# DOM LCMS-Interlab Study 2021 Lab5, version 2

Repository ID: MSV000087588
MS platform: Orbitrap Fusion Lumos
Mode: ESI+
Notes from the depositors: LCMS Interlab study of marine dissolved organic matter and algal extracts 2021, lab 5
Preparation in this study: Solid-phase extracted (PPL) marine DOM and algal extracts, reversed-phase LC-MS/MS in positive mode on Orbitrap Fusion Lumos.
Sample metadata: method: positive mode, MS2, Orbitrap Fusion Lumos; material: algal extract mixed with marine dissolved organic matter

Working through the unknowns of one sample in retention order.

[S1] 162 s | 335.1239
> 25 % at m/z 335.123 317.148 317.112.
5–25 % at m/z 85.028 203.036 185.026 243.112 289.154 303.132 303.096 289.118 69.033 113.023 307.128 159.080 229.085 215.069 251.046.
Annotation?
Best ion formula, uncertain: C16H19N2O6+.
Fragment ions: m/z 335.123 C16H19N2O6+ precursor; m/z 317.112 C16H17N2O5+ (H2O lost); m/z 307.128 C15H19N2O5+ (CO lost); m/z 303.096 C15H15N2O5+ (CH4O lost); m/z 289.118 C15H17N2O4+ (CH2O2 lost); m/z 243.112 C14H15N2O2+ (C2H4O4 lost); m/z 229.085 C14H13O3+ (C2H6N2O3 lost); m/z 215.069 C13H11O3+ (C3H8N2O3 lost); m/z 159.080 C11H11O+ (C5H8N2O5 lost); m/z 113.023 C5H5O3+; m/z 85.028 C4H5O2+; m/z 69.033 C4H5O+

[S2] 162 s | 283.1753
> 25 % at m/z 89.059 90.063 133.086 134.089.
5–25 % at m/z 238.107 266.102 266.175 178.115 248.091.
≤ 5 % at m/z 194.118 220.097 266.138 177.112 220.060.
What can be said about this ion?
[M+H]+ of C12H26O7; best candidate, uncertain: Hexaethylene glycol, OCCOCCOCCOCCOCCOCCO.
Structure candidates for C12H26O7 [M+H]+, most likely first: Hexaethylene glycol, OCCOCCOCCOCCOCCOCCO 57%; none of these 43%
Fragment ions: m/z 177.112 C8H17O4+ (C4H10O3 lost); m/z 133.086 C6H13O3+ (C6H14O4 lost); m/z 89.059 C4H9O2+ (C8H18O5 lost)

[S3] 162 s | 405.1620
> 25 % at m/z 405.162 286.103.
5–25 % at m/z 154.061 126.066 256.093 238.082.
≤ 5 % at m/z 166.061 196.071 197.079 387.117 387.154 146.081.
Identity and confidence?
Ranked ion formulas (unconfirmed): C15H25N4O9+ (88% of fragment height). The first would be C15H24N4O9 as [M+H]+. If C15H25N4O9+: peaks explained: 286.103 C11H16N3O6+, 256.093 C10H14N3O5+, 238.082 C10H12N3O4+, 196.071 C8H10N3O3+, 166.061 C7H8N3O2+, 154.061 C6H8N3O2+, 146.081 C6H12NO3+, 126.066 C5H8N3O+. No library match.

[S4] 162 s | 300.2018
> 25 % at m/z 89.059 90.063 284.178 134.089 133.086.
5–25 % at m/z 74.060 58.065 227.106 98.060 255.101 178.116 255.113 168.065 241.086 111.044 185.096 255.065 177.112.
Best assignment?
The ion is C12H30NO7+. Another ion of the same compound would help confirm this. Much of the strong signal is not assigned to this ion.

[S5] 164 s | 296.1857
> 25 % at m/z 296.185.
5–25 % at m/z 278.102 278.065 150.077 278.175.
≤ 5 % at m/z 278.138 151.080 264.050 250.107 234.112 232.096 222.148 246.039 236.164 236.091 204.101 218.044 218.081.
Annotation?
Best ion formula, uncertain: C16H26NO4+.

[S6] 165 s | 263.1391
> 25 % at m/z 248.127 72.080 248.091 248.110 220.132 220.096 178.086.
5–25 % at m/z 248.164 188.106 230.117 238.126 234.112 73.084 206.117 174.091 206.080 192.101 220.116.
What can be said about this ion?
Best ion formula, uncertain: C14H19N2O3+. May be an in-source fragment.
Fragment ions: m/z 234.112 C13H16NO3+ (CH3N lost); m/z 220.132 C13H18NO2+ (HNCO lost); m/z 220.096 C12H14NO3+ (C2H5N lost); m/z 206.117 C12H16NO2+ (C2H3NO lost); m/z 206.080 C11H12NO3+ (C3H7N lost); m/z 192.101 C11H14NO2+ (C3H5NO lost); m/z 188.106 C12H14NO+ (C2H5NO2 lost); m/z 178.086 C10H12NO2+ (C4H7NO lost); m/z 174.091 C11H12NO+ (C3H7NO2 lost); m/z 72.080 C4H10N+ (C10H9NO3 lost)

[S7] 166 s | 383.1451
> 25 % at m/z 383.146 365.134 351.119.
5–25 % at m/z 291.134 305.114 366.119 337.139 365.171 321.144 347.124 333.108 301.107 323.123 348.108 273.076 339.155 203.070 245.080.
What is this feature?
Likely formula C17H22N2O8 ([M+H]+, ion C17H23N2O8+). A better scan would help confirm this.
Fragment ions: m/z 383.146 C17H23N2O8+ precursor; m/z 366.119 C17H20NO8+ (NH3 lost); m/z 365.134 C17H21N2O7+ (H2O lost); m/z 351.119 C16H19N2O7+ (CH4O lost); m/z 348.108 C17H18NO7+ (H2O + NH3 lost); m/z 339.155 C16H23N2O6+ (CO2 lost); m/z 337.139 C16H21N2O6+ (CH2O2 lost); m/z 333.108 C16H17N2O6+ (CH6O2 lost); m/z 323.123 C15H19N2O6+ (C2H4O2 lost); m/z 321.144 C16H21N2O5+ (CH2O3 lost); m/z 291.134 C15H19N2O4+ (C2H4O4 lost); m/z 273.076 C15H13O5+ (C2H10N2O3 lost); m/z 245.080 C14H13O4+ (C3H10N2O4 lost); m/z 203.070 C12H11O3+ (C5H12N2O5 lost)

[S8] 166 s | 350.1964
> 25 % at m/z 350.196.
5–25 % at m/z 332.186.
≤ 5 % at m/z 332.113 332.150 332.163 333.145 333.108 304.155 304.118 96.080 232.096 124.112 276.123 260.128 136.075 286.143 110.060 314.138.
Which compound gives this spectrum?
Best ion formula, uncertain: C19H28NO5+.
Fragment ions: m/z 350.196 C19H28NO5+ precursor; m/z 332.186 C19H26NO4+ (H2O lost); m/z 286.143 C17H20NO3+ (C2H8O2 lost); m/z 276.123 C15H18NO4+ (C4H10O lost); m/z 260.128 C15H18NO3+ (C4H10O2 lost); m/z 232.096 C13H14NO3+ (C6H14O2 lost); m/z 136.075 C8H10NO+; m/z 124.112 C8H14N+; m/z 110.060 C6H8NO+; m/z 96.080 C6H10N+

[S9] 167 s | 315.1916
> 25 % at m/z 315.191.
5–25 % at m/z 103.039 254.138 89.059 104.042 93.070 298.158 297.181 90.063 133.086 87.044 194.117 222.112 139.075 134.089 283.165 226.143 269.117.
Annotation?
Neutral losses: H2O to 297.181, CH4O to 283.165. Ranked ion formulas (unconfirmed): C15H27N2O5+ (72% of fragment height). The first would be C15H26N2O5 as [M+H]+. If C15H27N2O5+: fragments: 297.181 C15H25N2O4+, 283.165 C14H23N2O4+, 254.138 C13H20NO4+, 226.143 C12H20NO3+, 222.112 C12H16NO3+, 194.117 C11H16NO2+, 139.075 C8H11O2+, 133.086 C6H13O3+, 103.039 C4H7O3+, 93.070 C7H9+, 89.059 C4H9O2+, 87.044 C4H7O2+. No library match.

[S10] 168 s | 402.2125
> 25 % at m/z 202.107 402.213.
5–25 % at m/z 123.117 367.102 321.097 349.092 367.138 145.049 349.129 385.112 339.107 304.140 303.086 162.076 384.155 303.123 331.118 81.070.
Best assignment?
Small ions: 162.076 C6H12NO4+, 145.049 C6H9O4+, 123.117 C9H15+, 81.070 C6H9+. Ranked ion formulas (unconfirmed): C19H32NO8+ (41% of fragment height). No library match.

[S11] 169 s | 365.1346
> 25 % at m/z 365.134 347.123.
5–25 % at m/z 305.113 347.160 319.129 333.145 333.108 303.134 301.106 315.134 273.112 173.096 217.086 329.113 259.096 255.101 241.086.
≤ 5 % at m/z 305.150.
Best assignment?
Best ion formula, uncertain: C17H21N2O7+.
Fragment ions: m/z 365.134 C17H21N2O7+ precursor; m/z 347.123 C17H19N2O6+ (H2O lost); m/z 333.108 C16H17N2O6+ (CH4O lost); m/z 329.113 C17H17N2O5+ (2 H2O lost); m/z 319.129 C16H19N2O5+ (CH2O2 lost); m/z 305.113 C15H17N2O5+ (C2H4O2 lost); m/z 303.134 C16H19N2O4+ (CH2O3 lost); m/z 273.112 C16H17O4+ (CH4N2O3 lost); m/z 259.096 C15H15O4+ (C2H6N2O3 lost); m/z 255.101 C16H15O3+ (CH6N2O4 lost); m/z 241.086 C15H13O3+ (C2H8N2O4 lost); m/z 217.086 C13H13O3+ (C4H8N2O4 lost); m/z 173.096 C12H13O+ (C5H8N2O6 lost)

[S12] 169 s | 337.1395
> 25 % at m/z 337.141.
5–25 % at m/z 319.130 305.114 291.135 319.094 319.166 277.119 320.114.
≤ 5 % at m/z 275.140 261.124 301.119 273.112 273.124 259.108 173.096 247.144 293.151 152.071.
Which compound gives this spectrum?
The ion is C16H21N2O6+.

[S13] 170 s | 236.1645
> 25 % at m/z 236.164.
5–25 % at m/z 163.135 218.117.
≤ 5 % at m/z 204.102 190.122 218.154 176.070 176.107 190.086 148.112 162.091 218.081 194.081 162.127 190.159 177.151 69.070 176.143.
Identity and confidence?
Likely formula C14H21NO2 ([M+H]+, ion C14H22NO2+).
Fragment ions: m/z 236.164 C14H22NO2+ precursor; m/z 218.154 C14H20NO+ (H2O lost); m/z 190.159 C13H20N+ (CH2O2 lost); m/z 190.122 C12H16NO+ (C2H6O lost); m/z 177.151 C12H19N+•; m/z 176.143 C12H18N+ (C2H4O2 lost); m/z 176.107 C11H14NO+ (C3H8O lost); m/z 163.135 C11H17N+•; m/z 162.127 C11H16N+ (C3H6O2 lost); m/z 162.091 C10H12NO+ (C4H10O lost); m/z 148.112 C10H14N+ (C4H8O2 lost); m/z 69.070 C5H9+ (C9H13NO2 lost)

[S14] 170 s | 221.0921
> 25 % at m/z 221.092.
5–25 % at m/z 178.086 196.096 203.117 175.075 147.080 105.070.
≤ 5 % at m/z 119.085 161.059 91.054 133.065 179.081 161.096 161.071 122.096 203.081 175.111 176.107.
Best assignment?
Best ion formula, uncertain: C11H13N2O3+.
Fragment ions: m/z 221.092 C11H13N2O3+ precursor; m/z 203.081 C11H11N2O2+ (H2O lost); m/z 179.081 C9H11N2O2+ (C2H2O lost); m/z 178.086 C10H12NO2+ (HNCO lost); m/z 161.071 C9H9N2O+ (C2H4O2 lost); m/z 161.059 C10H9O2+ (CH4N2O lost); m/z 147.080 C10H11O+ (CH2N2O2 lost); m/z 133.065 C9H9O+ (C2H4N2O2 lost); m/z 122.096 C8H12N+ (C3HNO3 lost); m/z 119.085 C9H11+ (C2H2N2O3 lost); m/z 105.070 C8H9+ (C3H4N2O3 lost); m/z 91.054 C7H7+ (C4H6N2O3 lost)

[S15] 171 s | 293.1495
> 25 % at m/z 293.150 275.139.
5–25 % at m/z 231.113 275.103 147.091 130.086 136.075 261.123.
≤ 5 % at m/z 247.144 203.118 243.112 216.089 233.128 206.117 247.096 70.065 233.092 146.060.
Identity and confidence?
Best ion formula, uncertain: C15H21N2O4+.
Fragment ions: m/z 293.150 C15H21N2O4+ precursor; m/z 275.139 C15H19N2O3+ (H2O lost); m/z 261.123 C14H17N2O3+ (CH4O lost); m/z 247.144 C14H19N2O2+ (CH2O2 lost); m/z 247.096 C14H15O4+ (CH6N2 lost); m/z 243.112 C14H15N2O2+ (CH6O2 lost); m/z 233.128 C13H17N2O2+ (C2H4O2 lost); m/z 233.092 C12H13N2O3+ (C3H8O lost); m/z 231.113 C13H15N2O2+ (C2H6O2 lost); m/z 216.089 C12H12N2O2+•; m/z 206.117 C12H16NO2+ (C3H5NO2 lost); m/z 203.118 C12H15N2O+ (C3H6O3 lost); m/z 147.091 C9H11N2+ (C6H10O4 lost); m/z 146.060 C9H8NO+ (C6H13NO3 lost); m/z 136.075 C8H10NO+ (C7H11NO3 lost); m/z 130.086 C6H12NO2+ (C9H9NO2 lost); m/z 70.065 C4H8N+
